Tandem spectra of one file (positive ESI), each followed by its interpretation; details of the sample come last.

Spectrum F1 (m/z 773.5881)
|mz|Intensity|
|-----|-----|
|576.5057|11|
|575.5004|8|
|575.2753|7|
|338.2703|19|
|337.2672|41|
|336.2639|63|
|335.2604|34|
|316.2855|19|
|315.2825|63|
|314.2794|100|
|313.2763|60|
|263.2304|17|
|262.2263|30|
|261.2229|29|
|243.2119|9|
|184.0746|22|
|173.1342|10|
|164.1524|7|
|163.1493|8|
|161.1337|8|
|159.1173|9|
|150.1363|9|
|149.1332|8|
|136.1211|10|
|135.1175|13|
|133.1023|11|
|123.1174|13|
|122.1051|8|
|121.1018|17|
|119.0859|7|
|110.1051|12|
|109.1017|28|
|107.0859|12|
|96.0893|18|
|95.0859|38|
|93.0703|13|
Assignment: Fragments with one fitting formula: 119.0859 C9H11+, 107.0859 C8H11+, 95.0859 C7H11+, 93.0703 C7H9+. RT 16.0 min.

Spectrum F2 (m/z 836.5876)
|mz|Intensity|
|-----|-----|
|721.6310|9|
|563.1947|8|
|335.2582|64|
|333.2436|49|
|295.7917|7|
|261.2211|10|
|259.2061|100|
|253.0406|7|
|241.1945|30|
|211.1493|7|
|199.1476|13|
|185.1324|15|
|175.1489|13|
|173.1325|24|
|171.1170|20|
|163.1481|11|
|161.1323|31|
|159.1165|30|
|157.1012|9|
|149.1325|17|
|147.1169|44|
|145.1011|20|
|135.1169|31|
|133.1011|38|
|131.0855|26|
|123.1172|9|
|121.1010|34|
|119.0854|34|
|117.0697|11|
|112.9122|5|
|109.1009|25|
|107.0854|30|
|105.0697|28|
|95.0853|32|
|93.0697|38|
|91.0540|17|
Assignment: Fragments with one fitting formula: 161.1323 C12H17+, 147.1169 C11H15+, 135.1169 C10H15+, 133.1011 C10H13+, 121.1010 C9H13+, 119.0854 C9H11+, 95.0853 C7H11+, 93.0697 C7H9+. RT 15.8 min.

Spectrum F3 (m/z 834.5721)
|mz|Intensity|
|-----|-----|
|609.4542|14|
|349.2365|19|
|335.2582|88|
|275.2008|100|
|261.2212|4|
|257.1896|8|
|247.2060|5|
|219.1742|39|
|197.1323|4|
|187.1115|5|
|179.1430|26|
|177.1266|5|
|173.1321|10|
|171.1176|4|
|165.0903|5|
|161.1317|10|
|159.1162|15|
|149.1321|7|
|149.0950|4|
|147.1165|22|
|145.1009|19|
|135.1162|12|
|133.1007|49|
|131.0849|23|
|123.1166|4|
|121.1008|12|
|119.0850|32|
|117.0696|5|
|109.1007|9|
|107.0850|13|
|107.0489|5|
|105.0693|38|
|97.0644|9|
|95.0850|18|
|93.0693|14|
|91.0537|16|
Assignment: Fragments with one fitting formula: 147.1165 C11H15+, 145.1009 C11H13+, 133.1007 C10H13+, 131.0849 C10H11+, 119.0850 C9H11+, 105.0693 C8H9+, 95.0850 C7H11+, 91.0537 C7H7+. Often a marker: 91.0537 (benzyl or tropylium); isomers are possible. RT 15.9 min.

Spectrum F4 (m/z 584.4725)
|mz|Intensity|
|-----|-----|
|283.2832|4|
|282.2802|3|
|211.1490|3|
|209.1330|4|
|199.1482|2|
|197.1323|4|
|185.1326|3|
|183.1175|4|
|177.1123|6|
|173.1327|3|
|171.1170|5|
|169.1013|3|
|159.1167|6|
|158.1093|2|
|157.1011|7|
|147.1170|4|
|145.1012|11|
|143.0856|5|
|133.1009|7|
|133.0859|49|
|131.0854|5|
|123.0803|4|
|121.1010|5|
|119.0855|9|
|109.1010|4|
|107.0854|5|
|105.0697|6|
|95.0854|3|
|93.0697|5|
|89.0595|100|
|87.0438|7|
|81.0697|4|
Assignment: Ion C30H66NO9+, likely [M+NH4]+ of C30H62O9; structure open. This scan alone may not settle the call. RT 15.4 min.
Ranked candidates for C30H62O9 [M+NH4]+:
CCCCCCCCCCCCCCOCCOCCOCCOCCOCCOCCOCCOCCO (0.32)
not listed (0.68)

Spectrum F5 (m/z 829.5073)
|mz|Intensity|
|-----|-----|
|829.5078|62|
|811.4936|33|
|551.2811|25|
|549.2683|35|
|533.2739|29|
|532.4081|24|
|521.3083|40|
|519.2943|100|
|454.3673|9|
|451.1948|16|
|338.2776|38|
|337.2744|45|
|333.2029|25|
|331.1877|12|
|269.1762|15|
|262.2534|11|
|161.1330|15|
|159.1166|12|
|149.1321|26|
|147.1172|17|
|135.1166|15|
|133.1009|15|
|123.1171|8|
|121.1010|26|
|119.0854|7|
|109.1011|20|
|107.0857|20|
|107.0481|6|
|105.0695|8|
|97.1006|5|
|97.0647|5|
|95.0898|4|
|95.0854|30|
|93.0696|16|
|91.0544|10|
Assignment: Mass differences fit H2O to 811.4936. Fragments with one fitting formula: 149.1321 C11H17+, 147.1172 C11H15+, 133.1009 C10H13+, 121.1010 C9H13+, 109.1011 C8H13+, 107.0857 C8H11+, 95.0854 C7H11+, 93.0696 C7H9+. RT 16.1 min.

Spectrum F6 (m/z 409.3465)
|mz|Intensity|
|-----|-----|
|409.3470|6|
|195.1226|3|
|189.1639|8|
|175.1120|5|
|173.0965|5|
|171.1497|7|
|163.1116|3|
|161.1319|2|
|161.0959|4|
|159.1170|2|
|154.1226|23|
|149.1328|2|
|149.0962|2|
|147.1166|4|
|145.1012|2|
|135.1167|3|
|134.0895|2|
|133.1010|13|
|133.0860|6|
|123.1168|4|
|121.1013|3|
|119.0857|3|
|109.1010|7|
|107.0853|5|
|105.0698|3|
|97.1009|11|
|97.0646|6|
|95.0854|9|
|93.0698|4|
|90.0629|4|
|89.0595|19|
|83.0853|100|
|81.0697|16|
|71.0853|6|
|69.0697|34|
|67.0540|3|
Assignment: Ion C29H45O+, likely [M+H]+ of C29H44O; structure open. RT 15.9 min.
Ranked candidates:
CCC(C=CC(C)C1CCC2C3C=CC4=CC(=O)CCC4(C)C3CCC12C)C(C)C as [M+H]+ (in silico) (0.17)
6-Hydroxystigmasta-4,22-dien-3-one, CCC(C=CC(C)C1CCC2C3CC(O)C4=CC(=O)CCC4(C)C3CCC12C)C(C)C as [M+H-H2O]+ (0.06)
not listed (0.77)

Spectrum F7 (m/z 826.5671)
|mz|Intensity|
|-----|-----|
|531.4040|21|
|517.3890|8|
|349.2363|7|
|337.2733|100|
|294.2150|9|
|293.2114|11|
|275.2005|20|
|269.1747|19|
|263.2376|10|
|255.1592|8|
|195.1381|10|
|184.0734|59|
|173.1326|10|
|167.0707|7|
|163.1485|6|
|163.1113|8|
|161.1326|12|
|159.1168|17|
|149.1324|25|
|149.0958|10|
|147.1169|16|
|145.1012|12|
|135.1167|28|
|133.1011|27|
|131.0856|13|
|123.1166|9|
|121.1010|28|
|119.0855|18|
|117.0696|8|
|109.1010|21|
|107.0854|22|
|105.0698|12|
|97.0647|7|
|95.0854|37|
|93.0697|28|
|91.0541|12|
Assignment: Fragments with one fitting formula: 149.1324 C11H17+, 135.1167 C10H15+, 133.1011 C10H13+, 121.1010 C9H13+, 109.1010 C8H13+, 107.0854 C8H11+, 95.0854 C7H11+, 93.0697 C7H9+. RT 15.8 min.

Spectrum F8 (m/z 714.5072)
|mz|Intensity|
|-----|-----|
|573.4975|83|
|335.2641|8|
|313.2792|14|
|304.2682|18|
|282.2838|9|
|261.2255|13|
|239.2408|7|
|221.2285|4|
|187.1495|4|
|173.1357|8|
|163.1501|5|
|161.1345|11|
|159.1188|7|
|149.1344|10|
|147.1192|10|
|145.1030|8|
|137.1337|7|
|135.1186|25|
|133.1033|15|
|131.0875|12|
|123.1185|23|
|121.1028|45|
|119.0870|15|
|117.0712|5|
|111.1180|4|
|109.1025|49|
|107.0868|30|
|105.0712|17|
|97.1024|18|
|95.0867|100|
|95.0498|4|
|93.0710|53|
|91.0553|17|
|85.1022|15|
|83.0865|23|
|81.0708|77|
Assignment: Best ion formula, uncertain: C39H73NO8P+. RT 16.1 min.

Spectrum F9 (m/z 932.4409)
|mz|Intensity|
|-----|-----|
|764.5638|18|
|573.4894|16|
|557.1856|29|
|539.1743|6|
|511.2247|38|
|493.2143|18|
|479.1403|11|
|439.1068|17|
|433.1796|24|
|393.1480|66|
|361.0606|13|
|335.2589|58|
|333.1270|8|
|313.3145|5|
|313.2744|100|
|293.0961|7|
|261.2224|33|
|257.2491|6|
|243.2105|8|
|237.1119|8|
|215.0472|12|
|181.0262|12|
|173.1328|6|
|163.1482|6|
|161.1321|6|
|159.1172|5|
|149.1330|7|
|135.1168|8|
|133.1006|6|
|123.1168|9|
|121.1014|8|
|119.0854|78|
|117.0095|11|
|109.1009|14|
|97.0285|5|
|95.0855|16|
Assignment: Fragments with one fitting formula: 163.1482 C12H19+, 135.1168 C10H15+, 133.1006 C10H13+, 123.1168 C9H15+, 121.1014 C9H13+, 119.0854 C9H11+, 109.1009 C8H13+, 95.0855 C7H11+. RT 15.7 min.

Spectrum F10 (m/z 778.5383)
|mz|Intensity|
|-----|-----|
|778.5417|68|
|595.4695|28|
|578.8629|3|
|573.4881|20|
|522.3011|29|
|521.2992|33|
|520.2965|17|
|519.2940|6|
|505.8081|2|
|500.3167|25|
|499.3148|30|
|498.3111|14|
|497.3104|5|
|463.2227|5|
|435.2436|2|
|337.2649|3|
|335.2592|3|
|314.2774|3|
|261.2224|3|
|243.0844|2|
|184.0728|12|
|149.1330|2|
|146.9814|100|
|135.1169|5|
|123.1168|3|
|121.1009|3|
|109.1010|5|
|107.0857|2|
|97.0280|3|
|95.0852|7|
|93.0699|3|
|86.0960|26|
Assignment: Fragments with one fitting formula: 95.0852 C7H11+, 86.0960 C5H12N+. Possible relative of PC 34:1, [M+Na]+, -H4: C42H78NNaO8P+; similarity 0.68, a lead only. RT 15.9 min.

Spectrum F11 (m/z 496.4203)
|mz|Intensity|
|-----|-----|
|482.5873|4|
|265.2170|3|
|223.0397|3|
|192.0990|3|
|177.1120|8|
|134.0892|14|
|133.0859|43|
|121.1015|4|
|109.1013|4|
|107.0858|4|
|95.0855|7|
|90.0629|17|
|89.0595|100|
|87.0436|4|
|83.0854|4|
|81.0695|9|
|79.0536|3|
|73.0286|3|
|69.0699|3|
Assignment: Best ion formula, uncertain: C26H58NO7+. RT 15.9 min.
Ranked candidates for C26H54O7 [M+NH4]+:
3,6,9,12,15,18-Hexaoxadotriacontan-1-ol, CCCCCCCCCCCCCCOCCOCCOCCOCCOCCOCCO (0.50)
not listed (0.50)

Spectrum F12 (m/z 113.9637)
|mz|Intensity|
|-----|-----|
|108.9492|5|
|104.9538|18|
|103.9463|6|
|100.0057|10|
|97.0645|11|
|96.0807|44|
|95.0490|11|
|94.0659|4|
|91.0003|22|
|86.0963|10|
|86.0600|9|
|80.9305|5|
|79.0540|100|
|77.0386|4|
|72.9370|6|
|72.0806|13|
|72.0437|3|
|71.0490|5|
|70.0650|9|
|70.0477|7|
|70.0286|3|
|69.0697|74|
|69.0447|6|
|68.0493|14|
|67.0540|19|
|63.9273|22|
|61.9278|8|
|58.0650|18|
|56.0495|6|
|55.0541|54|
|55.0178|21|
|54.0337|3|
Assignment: Not annotated. RT 14.7 min.

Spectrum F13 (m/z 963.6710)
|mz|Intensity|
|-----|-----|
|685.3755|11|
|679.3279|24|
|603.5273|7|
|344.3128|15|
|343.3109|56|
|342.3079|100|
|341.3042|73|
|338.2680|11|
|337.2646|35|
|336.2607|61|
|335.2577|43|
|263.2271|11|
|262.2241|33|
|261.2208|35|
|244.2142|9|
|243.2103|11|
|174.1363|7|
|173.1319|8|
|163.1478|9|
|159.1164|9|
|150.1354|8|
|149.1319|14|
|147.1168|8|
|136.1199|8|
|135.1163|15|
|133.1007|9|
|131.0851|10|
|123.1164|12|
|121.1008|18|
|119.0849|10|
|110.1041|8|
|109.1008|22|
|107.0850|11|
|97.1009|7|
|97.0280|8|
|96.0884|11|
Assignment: Fragments with one fitting formula: 149.1319 C11H17+, 135.1163 C10H15+, 131.0851 C10H11+, 123.1164 C9H15+, 121.1008 C9H13+, 119.0849 C9H11+, 109.1008 C8H13+, 107.0850 C8H11+. RT 16.4 min.

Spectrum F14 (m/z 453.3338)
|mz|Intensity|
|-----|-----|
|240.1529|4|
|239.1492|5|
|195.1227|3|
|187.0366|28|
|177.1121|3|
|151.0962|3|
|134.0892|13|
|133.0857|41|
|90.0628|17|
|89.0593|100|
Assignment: Best ion formula, uncertain: C28H46NaO3+. This ion alone may not settle the call. RT 15.2 min.

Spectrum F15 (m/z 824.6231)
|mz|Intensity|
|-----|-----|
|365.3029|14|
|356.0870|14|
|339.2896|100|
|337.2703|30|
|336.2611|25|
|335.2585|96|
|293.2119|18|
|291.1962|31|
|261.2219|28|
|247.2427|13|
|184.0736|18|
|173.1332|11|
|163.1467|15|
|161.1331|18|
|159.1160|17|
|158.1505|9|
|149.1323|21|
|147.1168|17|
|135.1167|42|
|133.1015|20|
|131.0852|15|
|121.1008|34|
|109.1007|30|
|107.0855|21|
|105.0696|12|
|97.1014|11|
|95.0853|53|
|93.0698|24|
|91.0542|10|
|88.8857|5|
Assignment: Fragments with one fitting formula: 149.1323 C11H17+, 135.1167 C10H15+, 133.1015 C10H13+, 121.1008 C9H13+, 109.1007 C8H13+, 107.0855 C8H11+, 95.0853 C7H11+, 93.0698 C7H9+. RT 15.8 min.

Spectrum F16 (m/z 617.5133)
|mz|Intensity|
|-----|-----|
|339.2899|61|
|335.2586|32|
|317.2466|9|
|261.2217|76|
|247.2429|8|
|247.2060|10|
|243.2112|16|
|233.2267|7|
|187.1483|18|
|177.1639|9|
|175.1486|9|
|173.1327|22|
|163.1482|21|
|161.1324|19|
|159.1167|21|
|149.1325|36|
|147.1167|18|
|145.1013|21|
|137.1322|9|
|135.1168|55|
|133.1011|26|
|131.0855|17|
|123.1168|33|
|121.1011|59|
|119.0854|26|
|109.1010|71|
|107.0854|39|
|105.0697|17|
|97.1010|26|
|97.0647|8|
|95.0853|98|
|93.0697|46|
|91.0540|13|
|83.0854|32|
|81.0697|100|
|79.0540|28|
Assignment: Best ion formula, uncertain: C39H69O5+. RT 15.9 min.

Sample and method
Organism or sample type: Piper
Acquired on: Orbitrap ID-X
Study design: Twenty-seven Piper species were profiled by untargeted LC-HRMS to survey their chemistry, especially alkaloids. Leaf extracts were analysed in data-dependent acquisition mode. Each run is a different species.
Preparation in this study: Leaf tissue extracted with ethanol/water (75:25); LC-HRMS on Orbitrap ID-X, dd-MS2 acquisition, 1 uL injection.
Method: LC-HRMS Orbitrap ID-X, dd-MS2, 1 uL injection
Material: leaf
Extract: ethanol/water 75:25
Project: Piper Plants LC-HRMS Screening
Keywords: Piper, Plants, DDA Acquisition, Alkaloids
